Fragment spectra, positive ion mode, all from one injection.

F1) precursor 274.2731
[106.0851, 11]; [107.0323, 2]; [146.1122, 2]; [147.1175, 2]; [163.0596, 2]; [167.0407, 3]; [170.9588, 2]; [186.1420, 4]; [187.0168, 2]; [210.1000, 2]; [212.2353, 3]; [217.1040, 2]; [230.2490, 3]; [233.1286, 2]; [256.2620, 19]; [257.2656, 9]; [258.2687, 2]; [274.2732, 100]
Composition C16H36NO2+; not identified further. Retention time: 7.1 min.

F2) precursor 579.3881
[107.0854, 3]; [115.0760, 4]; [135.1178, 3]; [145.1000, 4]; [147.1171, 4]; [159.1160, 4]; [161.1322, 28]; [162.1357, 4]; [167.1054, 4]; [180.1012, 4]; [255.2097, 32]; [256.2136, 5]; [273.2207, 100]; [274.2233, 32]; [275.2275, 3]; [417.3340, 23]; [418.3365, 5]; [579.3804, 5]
[M+H]+ of C33H54O8; probably Timosaponin a1, CC1CCC2(OC1)OC1CC3C4CCC5CC(OC6OC(CO)C(O)C(O)C6O)CCC5(C)C4CCC3(C)C1C2C or a near isomer. Retention time: 6.8 min.
Possible structures (probability): Timosaponin a1, CC1CCC2(OC1)OC1CC3C4CCC5CC(OC6OC(CO)C(O)C(O)C6O)CCC5(C)C4CCC3(C)C1C2C as [M+H]+ 0.48; Asparagoside B, CC(CCC1(O)OC2CC3C4CCC5CC(O)CCC5(C)C4CCC3(C)C2C1C)COC1OC(CO)C(O)C(O)C1O as [M+H-H2O]+ 0.05; CC1CCC2(OC1)OC1CC3C4CCC5CC(OC(O)C(O)=C(O)C(O)CCO)CCC5(C)C4CCC3(C)C1C2C as [M+H]+ 0.03; not listed 0.44
Fragment ions: 115.0760 C6H11O2+; 145.1000 C11H13+; 161.1322 C12H17+; 167.1054 C10H15O2+; 255.2097 C19H27+; 273.2207 C19H29O+; 417.3340 C27H45O3+; 579.3804 C33H55O8+ precursor

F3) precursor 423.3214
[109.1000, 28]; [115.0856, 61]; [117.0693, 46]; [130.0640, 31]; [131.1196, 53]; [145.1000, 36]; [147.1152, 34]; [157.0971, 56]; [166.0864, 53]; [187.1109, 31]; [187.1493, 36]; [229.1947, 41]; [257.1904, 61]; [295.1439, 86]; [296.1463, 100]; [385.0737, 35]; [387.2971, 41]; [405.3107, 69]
Losses from the precursor: H2O to 405.3107. By mass alone: 166.0864 C9H12NO2+, 145.1000 C11H13+, 130.0640 C9H8N+, 117.0693 C9H9+, 115.0856 C5H11N2O+, 109.1000 C8H13+. No confident formula. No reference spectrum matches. Retention time: 6.9 min.

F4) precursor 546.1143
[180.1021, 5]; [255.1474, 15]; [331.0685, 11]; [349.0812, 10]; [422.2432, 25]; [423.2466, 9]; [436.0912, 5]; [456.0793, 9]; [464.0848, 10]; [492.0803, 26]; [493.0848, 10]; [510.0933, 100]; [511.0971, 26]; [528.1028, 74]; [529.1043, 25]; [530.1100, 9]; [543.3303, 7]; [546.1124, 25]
Ion C27H20N3O10+, likely [M+H]+ of C27H19N3O10; structure open. Retention time: 6.9 min.
Possible structures for C27H19N3O10 [M+H]+ (probability): O=C(O)c1cc(N=C2C=C(Nc3ccc(O)c(C(=O)O)c3)C(=Nc3ccc(O)c(C(=O)O)c3)C=C2O)ccc1O 0.13; not listed 0.87
Fragment ions: 331.0685 C19H11N2O4+; 349.0812 C19H13N2O5+; 436.0912 C25H14N3O5+; 456.0793 C24H14N3O7+; 464.0848 C26H14N3O6+; 492.0803 C27H14N3O7+; 510.0933 C27H16N3O8+; 528.1028 C27H18N3O9+; 546.1124 C27H20N3O10+ precursor

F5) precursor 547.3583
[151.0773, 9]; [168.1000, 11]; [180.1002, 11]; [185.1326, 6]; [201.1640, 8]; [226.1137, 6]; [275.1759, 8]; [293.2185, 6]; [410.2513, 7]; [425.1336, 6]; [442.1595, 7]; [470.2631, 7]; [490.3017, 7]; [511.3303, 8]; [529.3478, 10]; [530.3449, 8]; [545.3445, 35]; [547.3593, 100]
Losses from the precursor: H2O to 529.3478. No confident formula. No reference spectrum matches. Retention time: 6.7 min.

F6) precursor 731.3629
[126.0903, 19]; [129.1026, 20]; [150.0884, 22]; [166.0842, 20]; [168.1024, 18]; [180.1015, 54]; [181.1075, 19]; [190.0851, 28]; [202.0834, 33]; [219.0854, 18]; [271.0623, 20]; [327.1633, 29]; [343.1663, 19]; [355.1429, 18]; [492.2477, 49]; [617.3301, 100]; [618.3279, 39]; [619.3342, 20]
By mass alone: 129.1026 C6H13N2O+. No confident formula. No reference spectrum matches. Retention time: 6.7 min.

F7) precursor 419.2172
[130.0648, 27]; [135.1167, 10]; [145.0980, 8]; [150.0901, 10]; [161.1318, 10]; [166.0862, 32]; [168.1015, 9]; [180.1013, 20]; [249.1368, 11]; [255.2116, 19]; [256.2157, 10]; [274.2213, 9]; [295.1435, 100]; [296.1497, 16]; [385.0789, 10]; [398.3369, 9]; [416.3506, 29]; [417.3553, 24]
By mass alone: 166.0862 C9H12NO2+, 161.1318 C12H17+, 135.1167 C10H15+, 130.0648 C9H8N+. No confident formula. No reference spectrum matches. Retention time: 7.0 min.

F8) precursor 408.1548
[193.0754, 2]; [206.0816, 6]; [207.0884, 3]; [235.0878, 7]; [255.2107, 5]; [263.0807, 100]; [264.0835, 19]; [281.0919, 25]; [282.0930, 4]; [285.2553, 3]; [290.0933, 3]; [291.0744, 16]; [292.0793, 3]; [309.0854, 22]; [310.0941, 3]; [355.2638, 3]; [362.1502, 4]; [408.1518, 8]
Ion C22H22N3O5+, likely [M+H]+ of C22H21N3O5; structure open. Retention time: 7.0 min.
Possible structures for C22H21N3O5 [M+H]+ (probability): CC(C)C(NC(=O)c1cc2c([nH]c3ccccc32)c(-c2ccc(CO)o2)n1)C(=O)O (in silico) 0.21; not listed 0.79
Fragment ions: 206.0816 C11H12NO3+; 263.0807 C16H11N2O2+; 281.0919 C16H13N2O3+; 291.0744 C17H11N2O3+; 309.0854 C17H13N2O4+; 408.1518 C22H22N3O5+ precursor

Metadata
Organisms in the study include: Homo sapiens, Rattus norvegicus
Acquired on: maXis
Preparation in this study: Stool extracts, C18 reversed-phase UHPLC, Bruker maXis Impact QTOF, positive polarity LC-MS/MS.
Material: stool
Method: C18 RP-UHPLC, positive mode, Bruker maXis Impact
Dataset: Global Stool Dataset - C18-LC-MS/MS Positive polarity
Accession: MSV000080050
